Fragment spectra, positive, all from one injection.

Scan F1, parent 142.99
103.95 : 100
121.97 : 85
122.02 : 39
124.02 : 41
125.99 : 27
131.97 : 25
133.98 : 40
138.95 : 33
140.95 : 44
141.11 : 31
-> Reads as inorganic or metal-containing ion. (p = 0.65). RT = 1538 s

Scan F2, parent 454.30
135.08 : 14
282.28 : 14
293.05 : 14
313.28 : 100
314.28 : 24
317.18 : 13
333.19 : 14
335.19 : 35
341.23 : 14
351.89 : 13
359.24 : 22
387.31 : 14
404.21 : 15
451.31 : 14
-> Tentative composition C28H40NO4+. RT = 1837 s

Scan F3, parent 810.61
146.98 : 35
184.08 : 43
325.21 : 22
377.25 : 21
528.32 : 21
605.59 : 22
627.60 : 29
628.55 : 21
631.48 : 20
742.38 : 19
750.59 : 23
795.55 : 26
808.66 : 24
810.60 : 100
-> A weak lead: PC 38:4, C46H84NO8P, [M+H]+. RT = 2433 s

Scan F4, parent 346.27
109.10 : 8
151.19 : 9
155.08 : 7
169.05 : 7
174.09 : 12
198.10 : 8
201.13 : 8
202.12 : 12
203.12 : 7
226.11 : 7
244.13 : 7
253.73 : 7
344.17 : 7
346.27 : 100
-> Tentative composition C22H36NO2+. RT = 2215 s

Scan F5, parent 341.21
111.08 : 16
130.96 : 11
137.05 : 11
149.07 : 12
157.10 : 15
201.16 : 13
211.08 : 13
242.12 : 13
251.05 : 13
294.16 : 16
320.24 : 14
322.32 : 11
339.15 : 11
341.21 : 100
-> Tentative composition C22H29O3+. RT = 2039 s

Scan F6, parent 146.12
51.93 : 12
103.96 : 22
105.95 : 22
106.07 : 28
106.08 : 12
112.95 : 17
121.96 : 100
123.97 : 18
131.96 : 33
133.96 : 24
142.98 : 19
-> Reads as inorganic or metal-containing ion. (p = 0.80). RT = 1778 s

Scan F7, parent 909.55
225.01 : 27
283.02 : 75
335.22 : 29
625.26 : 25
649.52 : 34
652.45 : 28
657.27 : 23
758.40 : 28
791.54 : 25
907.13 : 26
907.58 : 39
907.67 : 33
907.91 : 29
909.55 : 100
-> Tentative composition C47H83NaO13P+. RT = 2642 s

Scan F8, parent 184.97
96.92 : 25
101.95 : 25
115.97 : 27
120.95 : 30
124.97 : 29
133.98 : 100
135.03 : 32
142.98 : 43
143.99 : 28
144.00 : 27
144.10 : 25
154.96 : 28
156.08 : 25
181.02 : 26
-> Reads as inorganic or metal-containing ion. (p = 0.65). RT = 1277 s

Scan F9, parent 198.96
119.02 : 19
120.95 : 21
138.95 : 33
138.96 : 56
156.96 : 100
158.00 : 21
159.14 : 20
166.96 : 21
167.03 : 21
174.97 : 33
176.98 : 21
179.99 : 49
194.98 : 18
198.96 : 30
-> Reads as inorganic or metal-containing ion. (p = 0.65). RT = 1279 s

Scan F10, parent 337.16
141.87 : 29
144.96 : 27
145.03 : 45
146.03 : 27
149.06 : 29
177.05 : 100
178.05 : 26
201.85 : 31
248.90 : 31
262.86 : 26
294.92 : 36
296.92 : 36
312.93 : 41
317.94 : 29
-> Tentative composition C20H21N2O3+. RT = 1393 s

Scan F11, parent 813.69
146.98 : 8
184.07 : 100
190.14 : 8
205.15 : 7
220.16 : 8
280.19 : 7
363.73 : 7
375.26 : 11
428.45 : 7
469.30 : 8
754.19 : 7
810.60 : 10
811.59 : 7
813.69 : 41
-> Probably SM 42:2;O2, C47H93N2O6P, as [M+H]+. (p = 0.74). RT = 2211 s

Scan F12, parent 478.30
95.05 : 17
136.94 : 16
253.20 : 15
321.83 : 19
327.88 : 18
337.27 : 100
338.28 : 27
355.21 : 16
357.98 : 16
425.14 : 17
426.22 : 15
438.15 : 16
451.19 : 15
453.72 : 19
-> A weak lead: LPE 18:2, C23H44NO7P, [M+H]+. RT = 1752 s

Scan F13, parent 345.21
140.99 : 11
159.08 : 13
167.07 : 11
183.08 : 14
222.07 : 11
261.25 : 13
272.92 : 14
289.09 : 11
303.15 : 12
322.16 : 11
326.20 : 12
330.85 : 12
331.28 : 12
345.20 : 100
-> Tentative composition C21H29O4+. RT = 1915 s

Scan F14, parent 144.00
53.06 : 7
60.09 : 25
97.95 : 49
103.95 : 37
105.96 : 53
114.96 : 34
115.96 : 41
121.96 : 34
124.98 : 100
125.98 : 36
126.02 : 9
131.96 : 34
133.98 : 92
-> Reads as inorganic or metal-containing ion. (p = 0.65). RT = 1312 s

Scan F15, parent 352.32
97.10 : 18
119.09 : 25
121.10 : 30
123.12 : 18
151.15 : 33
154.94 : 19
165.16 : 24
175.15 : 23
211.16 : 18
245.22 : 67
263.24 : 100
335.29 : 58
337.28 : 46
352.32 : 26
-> Tentative composition C22H42NO2+. RT = 2333 s

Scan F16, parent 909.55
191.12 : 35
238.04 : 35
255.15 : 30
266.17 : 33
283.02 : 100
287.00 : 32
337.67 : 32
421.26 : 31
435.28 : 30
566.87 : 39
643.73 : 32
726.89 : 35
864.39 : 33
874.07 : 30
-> Tentative composition C47H83NaO13P+. RT = 2107 s

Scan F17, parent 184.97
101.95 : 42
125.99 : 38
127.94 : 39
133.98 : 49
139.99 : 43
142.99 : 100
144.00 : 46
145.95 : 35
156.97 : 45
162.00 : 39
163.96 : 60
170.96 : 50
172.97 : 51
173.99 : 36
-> Reads as inorganic or metal-containing ion. (p = 0.65). RT = 1518 s

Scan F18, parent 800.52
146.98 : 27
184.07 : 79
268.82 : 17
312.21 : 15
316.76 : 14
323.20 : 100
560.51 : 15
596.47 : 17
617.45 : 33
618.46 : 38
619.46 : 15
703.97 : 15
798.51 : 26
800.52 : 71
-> Ion C46H75NO8P+, likely [M+H-H2O]+ of C46H76NO9P; structure open. (p = 0.74). RT = 2320 s

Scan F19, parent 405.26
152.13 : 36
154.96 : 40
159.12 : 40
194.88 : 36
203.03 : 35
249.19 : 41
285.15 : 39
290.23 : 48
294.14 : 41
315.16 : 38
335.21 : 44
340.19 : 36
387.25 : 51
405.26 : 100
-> Tentative composition C24H37O5+. RT = 2082 s

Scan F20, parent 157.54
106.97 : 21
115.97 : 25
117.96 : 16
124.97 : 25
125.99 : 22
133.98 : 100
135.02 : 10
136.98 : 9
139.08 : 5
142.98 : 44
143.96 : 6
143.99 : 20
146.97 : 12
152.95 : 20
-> Reads as inorganic or metal-containing ion. (p = 0.65). RT = 1682 s

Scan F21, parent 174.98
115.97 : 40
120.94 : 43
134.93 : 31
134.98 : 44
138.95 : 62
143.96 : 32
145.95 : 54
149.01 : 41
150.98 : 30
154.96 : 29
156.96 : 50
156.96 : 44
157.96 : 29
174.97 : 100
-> Reads as inorganic or metal-containing ion. (p = 0.65). RT = 1459 s

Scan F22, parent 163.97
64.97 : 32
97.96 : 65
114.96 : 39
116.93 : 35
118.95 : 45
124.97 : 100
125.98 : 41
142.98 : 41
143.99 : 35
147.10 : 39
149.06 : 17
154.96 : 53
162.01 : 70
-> Reads as inorganic or metal-containing ion. (p = 0.65). RT = 1392 s

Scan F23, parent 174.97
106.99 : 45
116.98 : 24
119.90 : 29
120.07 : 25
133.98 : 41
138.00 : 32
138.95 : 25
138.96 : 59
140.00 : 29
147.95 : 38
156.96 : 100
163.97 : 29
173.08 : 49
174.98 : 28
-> Reads as inorganic or metal-containing ion. (p = 0.65). RT = 1407 s

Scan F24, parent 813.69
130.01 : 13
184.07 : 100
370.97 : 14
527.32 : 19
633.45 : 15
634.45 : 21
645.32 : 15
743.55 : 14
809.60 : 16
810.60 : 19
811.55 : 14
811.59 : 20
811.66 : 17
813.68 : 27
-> Tentative composition C47H94N2O6P+. RT = 2626 s

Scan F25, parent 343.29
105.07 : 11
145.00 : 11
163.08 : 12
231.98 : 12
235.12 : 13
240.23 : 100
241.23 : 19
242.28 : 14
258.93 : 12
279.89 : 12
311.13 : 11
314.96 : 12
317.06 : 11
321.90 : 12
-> Tentative composition C19H39N2O3+. RT = 1393 s

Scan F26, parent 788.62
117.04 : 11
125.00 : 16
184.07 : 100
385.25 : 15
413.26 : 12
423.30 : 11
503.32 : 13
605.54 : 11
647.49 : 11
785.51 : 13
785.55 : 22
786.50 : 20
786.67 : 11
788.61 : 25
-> Tentative composition C44H87NO8P+. (p = 0.57). RT = 2311 s

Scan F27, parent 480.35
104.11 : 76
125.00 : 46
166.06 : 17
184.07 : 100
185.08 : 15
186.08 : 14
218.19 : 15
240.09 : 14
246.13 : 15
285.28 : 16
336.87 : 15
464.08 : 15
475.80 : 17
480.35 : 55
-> Probably LPC O-16:1, C24H50NO6P, as [M+H]+. RT = 1844 s

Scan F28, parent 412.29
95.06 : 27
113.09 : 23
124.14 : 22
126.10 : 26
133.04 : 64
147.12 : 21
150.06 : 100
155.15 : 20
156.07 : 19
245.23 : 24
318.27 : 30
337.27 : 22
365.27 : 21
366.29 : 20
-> Probably FA 18:2 amide of methionine, C23H41NO3S, as [M+H]+. RT = 2340 s

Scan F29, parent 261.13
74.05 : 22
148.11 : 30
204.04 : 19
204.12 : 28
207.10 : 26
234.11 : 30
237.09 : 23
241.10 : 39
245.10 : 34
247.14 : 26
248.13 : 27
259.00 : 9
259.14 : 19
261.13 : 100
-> Tentative composition C13H17N4O2+. RT = 2654 s

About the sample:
Mass spectrometer: maXis
Sample metadata: run type: medium control; dose: 8 mg per 100 uL; material: plant feed
Title: Autism MIA mouse model 20140808
Repository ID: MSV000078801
